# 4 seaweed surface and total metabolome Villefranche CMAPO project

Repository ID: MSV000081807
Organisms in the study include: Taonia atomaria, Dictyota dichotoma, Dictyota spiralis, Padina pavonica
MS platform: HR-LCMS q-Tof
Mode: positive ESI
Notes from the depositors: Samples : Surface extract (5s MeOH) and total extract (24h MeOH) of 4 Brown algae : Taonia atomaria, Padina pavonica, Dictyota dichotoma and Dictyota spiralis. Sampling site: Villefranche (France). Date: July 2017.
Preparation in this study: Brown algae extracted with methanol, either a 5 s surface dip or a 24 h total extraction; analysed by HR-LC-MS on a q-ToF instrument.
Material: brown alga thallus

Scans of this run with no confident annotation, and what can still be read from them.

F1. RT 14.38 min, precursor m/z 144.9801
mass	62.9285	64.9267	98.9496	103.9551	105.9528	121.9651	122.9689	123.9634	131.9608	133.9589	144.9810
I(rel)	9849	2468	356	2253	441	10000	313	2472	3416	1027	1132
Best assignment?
Reads as inorganic or metal-containing ion. Estimated probability 0.80.

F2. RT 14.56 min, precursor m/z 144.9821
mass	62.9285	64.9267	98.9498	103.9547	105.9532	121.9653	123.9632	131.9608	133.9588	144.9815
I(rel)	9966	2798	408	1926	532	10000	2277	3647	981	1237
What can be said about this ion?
Reads as inorganic or metal-containing ion. Estimated probability 0.80.

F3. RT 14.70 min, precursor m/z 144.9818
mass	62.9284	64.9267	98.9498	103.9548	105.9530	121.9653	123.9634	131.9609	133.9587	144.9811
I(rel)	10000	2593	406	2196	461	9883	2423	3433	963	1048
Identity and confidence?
Reads as inorganic or metal-containing ion. Estimated probability 0.80.

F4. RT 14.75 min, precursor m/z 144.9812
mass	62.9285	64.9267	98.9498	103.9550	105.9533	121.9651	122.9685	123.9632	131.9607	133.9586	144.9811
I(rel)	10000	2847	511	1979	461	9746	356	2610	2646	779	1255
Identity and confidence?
Reads as inorganic or metal-containing ion. Estimated probability 0.80.

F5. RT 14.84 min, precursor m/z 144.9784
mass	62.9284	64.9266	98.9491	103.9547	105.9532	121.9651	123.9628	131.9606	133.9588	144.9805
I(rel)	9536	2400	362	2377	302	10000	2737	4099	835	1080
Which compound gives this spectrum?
Reads as inorganic or metal-containing ion. Estimated probability 0.80.

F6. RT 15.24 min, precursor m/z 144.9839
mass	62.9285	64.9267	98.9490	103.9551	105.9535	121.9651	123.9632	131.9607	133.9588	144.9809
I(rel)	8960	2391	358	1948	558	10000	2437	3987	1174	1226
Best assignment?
Reads as inorganic or metal-containing ion. Estimated probability 0.80.

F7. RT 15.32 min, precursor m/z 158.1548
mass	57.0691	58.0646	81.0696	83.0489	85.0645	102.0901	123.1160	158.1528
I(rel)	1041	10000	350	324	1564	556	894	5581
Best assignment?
Ion C9H20NO+, likely [M+H]+ of C9H19NO; structure open. Estimated probability 0.82.
Peak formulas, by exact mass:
- 57.0691 C4H9+ loss of C5H11NO
- 58.0646 C3H8N+ loss of C6H12O
- 85.0645 C5H9O+ loss of C4H11N
- 102.0901 C5H12NO+ loss of C4H8
- 123.1160 C9H15+ loss of H2O + NH3
- 158.1528 precursor
Structure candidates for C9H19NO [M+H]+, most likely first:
- 2,2,6,6-Tetramethyl-4-piperidinol, CC1(C)CC(O)CC(C)(C)N1 0.11
- something else 0.89

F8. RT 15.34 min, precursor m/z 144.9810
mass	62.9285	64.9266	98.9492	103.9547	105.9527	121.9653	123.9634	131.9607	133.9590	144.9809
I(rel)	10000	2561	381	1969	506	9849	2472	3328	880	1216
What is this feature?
Reads as inorganic or metal-containing ion. Estimated probability 0.80.

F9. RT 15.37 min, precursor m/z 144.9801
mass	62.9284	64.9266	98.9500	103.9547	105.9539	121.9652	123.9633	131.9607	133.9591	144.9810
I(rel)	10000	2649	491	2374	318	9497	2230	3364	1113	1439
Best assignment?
Reads as inorganic or metal-containing ion. Estimated probability 0.80.

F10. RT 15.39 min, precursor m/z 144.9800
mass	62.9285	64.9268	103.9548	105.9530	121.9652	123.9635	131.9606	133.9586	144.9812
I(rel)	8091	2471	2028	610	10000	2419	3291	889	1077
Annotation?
Reads as inorganic or metal-containing ion. Estimated probability 0.80.

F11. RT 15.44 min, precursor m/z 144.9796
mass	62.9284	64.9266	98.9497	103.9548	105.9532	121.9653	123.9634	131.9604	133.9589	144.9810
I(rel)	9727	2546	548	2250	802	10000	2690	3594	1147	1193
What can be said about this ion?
Reads as inorganic or metal-containing ion. Estimated probability 0.80.

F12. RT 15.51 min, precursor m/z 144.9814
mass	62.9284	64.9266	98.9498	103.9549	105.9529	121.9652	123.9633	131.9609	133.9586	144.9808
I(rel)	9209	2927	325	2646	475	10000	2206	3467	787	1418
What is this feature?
Reads as inorganic or metal-containing ion. Estimated probability 0.80.

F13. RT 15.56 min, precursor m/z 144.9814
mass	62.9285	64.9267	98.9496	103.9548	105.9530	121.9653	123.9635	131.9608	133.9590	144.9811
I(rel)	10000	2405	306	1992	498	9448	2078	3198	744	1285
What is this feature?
Reads as inorganic or metal-containing ion. Estimated probability 0.80.

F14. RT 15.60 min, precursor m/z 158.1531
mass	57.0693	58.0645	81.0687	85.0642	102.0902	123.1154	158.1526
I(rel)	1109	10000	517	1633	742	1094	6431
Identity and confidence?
Tentatively 2,2,6,6-Tetramethyl-4-piperidinol, CC1(C)CC(O)CC(C)(C)N1 or a related isomer (C9H19NO, [M+H]+). Estimated probability 0.52.
Peak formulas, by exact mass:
- 57.0693 C4H9+ loss of C5H11NO
- 58.0645 C3H8N+ loss of C6H12O
- 81.0687 C6H9+ loss of C3H11NO
- 85.0642 C5H9O+ loss of C4H11N
- 102.0902 C5H12NO+ loss of C4H8
- 123.1154 C9H15+ loss of H2O + NH3
- 158.1526 precursor
Structure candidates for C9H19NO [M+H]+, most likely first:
- 2,2,6,6-Tetramethyl-4-piperidinol, CC1(C)CC(O)CC(C)(C)N1 0.45
- something else 0.55

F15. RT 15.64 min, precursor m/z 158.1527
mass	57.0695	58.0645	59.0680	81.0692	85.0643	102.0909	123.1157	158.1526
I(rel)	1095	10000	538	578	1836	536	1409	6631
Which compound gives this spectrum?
Tentatively 2,2,6,6-Tetramethyl-4-piperidinol, CC1(C)CC(O)CC(C)(C)N1 or a related isomer (C9H19NO, [M+H]+). Estimated probability 0.52.
Peak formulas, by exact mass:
- 57.0695 C4H9+ loss of C5H11NO
- 58.0645 C3H8N+ loss of C6H12O
- 81.0692 C6H9+ loss of C3H11NO
- 85.0643 C5H9O+ loss of C4H11N
- 102.0909 C5H12NO+ loss of C4H8
- 123.1157 C9H15+ loss of H2O + NH3
- 158.1526 precursor
Structure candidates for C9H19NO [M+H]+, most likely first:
- 2,2,6,6-Tetramethyl-4-piperidinol, CC1(C)CC(O)CC(C)(C)N1 0.45
- something else 0.55

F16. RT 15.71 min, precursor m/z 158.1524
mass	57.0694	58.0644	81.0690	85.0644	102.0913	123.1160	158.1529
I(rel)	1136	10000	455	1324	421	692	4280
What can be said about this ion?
Tentatively 2,2,6,6-Tetramethyl-4-piperidinol, CC1(C)CC(O)CC(C)(C)N1 or a related isomer (C9H19NO, [M+H]+). Estimated probability 0.52.
Peak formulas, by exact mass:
- 57.0694 C4H9+ loss of C5H11NO
- 58.0644 C3H8N+ loss of C6H12O
- 81.0690 C6H9+ loss of C3H11NO
- 85.0644 C5H9O+ loss of C4H11N
- 102.0913 C5H12NO+ loss of C4H8
- 123.1160 C9H15+ loss of H2O + NH3
- 158.1529 precursor
Structure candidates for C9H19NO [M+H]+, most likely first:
- 2,2,6,6-Tetramethyl-4-piperidinol, CC1(C)CC(O)CC(C)(C)N1 0.44
- something else 0.56
